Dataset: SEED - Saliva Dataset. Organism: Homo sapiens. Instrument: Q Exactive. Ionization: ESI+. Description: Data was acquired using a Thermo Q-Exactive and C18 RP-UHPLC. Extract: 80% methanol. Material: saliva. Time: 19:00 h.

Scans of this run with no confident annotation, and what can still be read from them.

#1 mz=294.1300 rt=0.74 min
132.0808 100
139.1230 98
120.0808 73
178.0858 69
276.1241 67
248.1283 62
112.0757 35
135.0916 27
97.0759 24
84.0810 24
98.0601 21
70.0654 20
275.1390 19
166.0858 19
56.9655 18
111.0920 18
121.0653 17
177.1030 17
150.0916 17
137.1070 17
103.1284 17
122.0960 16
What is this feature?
Candidate ion formulas, none certain: C10H20N3O7+ 0.10. Small ions: 132.0808 C9H10N+, 120.0808 C8H10N+, 112.0757 C6H10NO+, 97.0759 C5H9N2+, 84.0810 C5H10N+.

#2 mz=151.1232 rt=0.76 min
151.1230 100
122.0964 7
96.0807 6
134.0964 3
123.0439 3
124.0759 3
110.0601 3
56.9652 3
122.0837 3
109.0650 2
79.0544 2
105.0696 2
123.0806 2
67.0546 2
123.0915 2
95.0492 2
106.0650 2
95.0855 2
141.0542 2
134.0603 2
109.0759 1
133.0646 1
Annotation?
C9H15N2+; most likely C9H14N2 as [M+H]+. No structure assigned.

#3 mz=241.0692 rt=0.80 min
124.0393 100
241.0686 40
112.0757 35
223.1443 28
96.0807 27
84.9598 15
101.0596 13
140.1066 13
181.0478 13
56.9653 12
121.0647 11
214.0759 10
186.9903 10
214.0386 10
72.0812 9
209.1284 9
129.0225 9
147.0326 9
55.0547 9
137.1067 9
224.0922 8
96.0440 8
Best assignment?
Tentative composition C9H14NaO6+. A better scan would help confirm this.

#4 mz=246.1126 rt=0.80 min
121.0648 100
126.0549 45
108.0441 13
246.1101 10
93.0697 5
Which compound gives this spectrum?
Tentative composition C14H16NO3+.

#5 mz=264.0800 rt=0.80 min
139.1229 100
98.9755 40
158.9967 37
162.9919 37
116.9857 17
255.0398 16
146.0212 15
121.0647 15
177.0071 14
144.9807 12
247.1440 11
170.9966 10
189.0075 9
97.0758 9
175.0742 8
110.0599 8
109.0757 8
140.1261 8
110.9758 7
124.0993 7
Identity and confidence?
Small ions: 121.0647 C8H9O+, 110.0599 C6H8NO+, 109.0757 C6H9N2+, 97.0758 C5H9N2+.

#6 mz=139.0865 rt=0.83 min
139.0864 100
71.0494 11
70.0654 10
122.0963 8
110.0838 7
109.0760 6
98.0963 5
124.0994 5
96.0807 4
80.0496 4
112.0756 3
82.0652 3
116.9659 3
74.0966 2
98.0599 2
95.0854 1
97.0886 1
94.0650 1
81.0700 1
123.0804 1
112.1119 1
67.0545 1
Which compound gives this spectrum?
C7H11N2O+; most likely C7H10N2O as [M+H]+. No structure assigned.
Ranked candidates for C7H10N2O [M+H]+: 3,5-dimethyl-1,6-dihydropyridazine-6-carbaldehyde, CC1=CC(C)=NNC1C=O: 6%; 3-imino-5,6,7,8-tetrahydropyrrolizin-1-ol, N=C1C=C(O)C2CCCN12: 6%; other: 88%

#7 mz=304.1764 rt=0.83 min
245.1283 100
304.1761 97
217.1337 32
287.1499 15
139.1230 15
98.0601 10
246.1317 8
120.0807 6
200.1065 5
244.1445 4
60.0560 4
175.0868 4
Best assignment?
Likely N=C(N)NCCCC1NC(=O)C(Cc2ccccc2)NC1=O or a close isomer (C15H21N5O2, [M+H]+). Likely class: Carboxylic acids and derivatives.
Ranked candidates for C15H21N5O2 [M+H]+: N=C(N)NCCCC1NC(=O)C(Cc2ccccc2)NC1=O: 75%; other: 25%

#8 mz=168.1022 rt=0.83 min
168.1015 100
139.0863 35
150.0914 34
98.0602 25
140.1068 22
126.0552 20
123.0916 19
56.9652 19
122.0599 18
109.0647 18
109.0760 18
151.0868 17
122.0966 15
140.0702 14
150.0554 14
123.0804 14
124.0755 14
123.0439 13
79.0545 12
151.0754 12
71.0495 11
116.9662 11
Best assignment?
Composition C9H14NO2+; not identified further.
Ranked candidates: pyrithyldione, CCC1(CC)C(=O)C=CN=C1O as [M+H]+: 10%; 1-(4-hydroxy-2,6-dimethyl-5,6-dihydropyridin-3-yl)ethanone, CC(=O)C1=C(O)CC(C)N=C1C as [M+H]+: 6%; Ecgonine, CN1C2CCC1C(C(=O)O)C(O)C2 as [M+H-H2O]+: 4%; other: 80%

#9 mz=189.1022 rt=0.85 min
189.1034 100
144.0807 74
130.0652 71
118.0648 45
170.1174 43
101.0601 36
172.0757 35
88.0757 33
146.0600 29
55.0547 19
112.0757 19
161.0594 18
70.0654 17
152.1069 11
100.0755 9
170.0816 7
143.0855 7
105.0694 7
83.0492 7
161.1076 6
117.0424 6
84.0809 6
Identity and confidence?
C11H13N2O+; most likely C11H12N2O as [M+H]+. No structure assigned. Likely class: Indoles and derivatives.
Ranked candidates for C11H12N2O [M+H]+: N-(1H-indol-3-ylmethyl)-N-methylformamide, CN(C=O)Cc1c[nH]c2ccccc12: 7%; N-[2-(1H-indol-3-yl)ethyl]formamide, O=CNCCc1c[nH]c2ccccc12: 4%; other: 89%

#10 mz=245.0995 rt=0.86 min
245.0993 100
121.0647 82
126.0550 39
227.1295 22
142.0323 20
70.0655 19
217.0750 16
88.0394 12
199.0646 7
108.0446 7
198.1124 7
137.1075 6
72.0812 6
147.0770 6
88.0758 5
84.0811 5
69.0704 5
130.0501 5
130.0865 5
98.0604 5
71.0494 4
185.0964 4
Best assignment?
Small ions: 126.0550 C6H8NO2+, 121.0647 C8H9O+, 108.0446 C6H6NO+, 88.0394 C3H6NO2+, 70.0655 C4H8N+.

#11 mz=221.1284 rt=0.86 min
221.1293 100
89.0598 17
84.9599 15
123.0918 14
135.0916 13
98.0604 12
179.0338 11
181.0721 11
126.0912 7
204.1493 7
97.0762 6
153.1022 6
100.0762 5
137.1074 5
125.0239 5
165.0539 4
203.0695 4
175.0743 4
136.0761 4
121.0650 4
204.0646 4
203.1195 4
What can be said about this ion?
Tentative composition C12H17N2O2+.

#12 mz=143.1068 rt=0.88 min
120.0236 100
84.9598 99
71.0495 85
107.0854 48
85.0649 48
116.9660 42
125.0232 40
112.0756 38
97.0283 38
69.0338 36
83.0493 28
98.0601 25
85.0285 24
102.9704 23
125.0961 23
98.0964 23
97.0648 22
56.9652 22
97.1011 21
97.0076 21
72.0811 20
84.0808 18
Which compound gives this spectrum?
Neutral losses: H2O to 125.0961, 2 H2O to 107.0854, CH2O2 to 97.1011, C2H6O to 97.0648. Small ions: 112.0756 C6H10NO+, 85.0649 C5H9O+, 83.0493 C5H7O+, 71.0495 C4H7O+, 69.0338 C4H5O+.

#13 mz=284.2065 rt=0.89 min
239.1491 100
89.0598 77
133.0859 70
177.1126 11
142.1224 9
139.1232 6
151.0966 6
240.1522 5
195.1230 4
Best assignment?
Tentatively 3,6,9,12,15-Pentaoxaheptadecan-1-ol, CCOCCOCCOCCOCCOCCO (C12H26O6, [M+NH4]+). Likely class: Organooxygen compounds.
Ranked candidates for C12H26O6 [M+NH4]+: 3,6,9,12,15-Pentaoxaheptadecan-1-ol, CCOCCOCCOCCOCCOCCO: 54%; other: 46%

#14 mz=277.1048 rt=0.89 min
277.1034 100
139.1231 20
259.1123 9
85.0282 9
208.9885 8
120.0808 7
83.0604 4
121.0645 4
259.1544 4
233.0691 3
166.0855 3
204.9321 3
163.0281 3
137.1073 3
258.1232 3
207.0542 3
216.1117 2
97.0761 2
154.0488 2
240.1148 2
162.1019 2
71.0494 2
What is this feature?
Small ions: 139.1231 C8H15N2+, 137.1073 C8H13N2+, 120.0808 C8H10N+, 85.0282 C4H5O2+, 83.0604 C4H7N2+.

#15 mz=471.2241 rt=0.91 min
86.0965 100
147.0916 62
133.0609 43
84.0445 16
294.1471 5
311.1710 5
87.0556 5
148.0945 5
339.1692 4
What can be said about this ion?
Candidate ion formulas, none certain: C24H31N4O6+ 0.15. Small ions: 147.0916 C9H11N2+, 86.0965 C5H12N+, 84.0445 C4H6NO+.

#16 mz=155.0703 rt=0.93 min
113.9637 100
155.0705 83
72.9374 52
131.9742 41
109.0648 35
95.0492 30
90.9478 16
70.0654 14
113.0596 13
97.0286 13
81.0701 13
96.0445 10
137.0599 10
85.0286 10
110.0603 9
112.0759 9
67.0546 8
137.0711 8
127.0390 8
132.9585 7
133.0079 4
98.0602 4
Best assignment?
Neutral losses: C2H2O to 113.0596, CH2O2 to 109.0648, C2H4O2 to 95.0492, C2H2O3 to 81.0701. Small ions: 113.0596 C6H9O2+, 109.0648 C7H9O+, 97.0286 C5H5O2+, 95.0492 C6H7O+, 81.0701 C6H9+.

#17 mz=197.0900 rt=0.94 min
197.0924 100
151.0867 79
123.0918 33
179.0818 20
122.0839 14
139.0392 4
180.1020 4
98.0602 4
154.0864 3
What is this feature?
C9H13N2O3+; most likely C9H12N2O3 as [M+H]+. No structure assigned.

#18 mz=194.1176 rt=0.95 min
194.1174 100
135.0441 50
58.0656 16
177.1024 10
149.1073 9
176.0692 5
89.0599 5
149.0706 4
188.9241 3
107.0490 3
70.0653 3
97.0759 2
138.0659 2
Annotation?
C11H16NO2+; most likely C11H15NO2 as [M+H]+. No structure assigned.
Ranked candidates for C11H15NO2 [M+H]+: Butyl 4-aminobenzoate, CCCCOC(=O)c1ccc(N)cc1: 11%; 1,3-Benzodioxolylbutanamine, CCC(N)Cc1ccc2c(c1)OCO2: 4%; other: 85%

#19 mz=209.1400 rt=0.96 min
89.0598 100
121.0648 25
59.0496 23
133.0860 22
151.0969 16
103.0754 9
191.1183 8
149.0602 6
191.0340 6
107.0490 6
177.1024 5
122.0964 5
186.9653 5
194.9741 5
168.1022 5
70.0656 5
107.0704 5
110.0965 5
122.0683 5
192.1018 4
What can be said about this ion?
Small ions: 133.0860 C6H13O3+, 122.0964 C8H12N+, 103.0754 C5H11O2+, 89.0598 C4H9O2+, 59.0496 C3H7O+.

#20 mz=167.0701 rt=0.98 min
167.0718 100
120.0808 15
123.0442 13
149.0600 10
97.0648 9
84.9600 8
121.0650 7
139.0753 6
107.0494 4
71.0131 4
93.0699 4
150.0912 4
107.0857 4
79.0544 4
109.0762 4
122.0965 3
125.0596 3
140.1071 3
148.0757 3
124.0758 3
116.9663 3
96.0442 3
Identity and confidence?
Neutral losses: H2O to 149.0600, CO to 139.0753, CH2O2 to 121.0650, C2H4O2 to 107.0494. Small ions: 123.0442 C7H7O2+, 121.0650 C8H9O+, 107.0494 C7H7O+, 97.0648 C6H9O+, 71.0131 C3H3O2+.

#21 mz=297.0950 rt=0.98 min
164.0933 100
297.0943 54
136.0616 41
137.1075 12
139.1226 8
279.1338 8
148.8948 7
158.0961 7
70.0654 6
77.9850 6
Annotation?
Small ions: 136.0616 C5H6N5+, 70.0654 C4H8N+.

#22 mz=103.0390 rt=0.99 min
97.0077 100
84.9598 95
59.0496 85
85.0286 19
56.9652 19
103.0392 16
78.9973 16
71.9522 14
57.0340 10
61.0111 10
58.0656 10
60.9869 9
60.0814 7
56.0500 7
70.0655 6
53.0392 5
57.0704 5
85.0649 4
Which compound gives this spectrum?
C4H7O3+; most likely C4H6O3 as [M+H]+. No structure assigned. Much of the strong signal is not assigned to this ion.
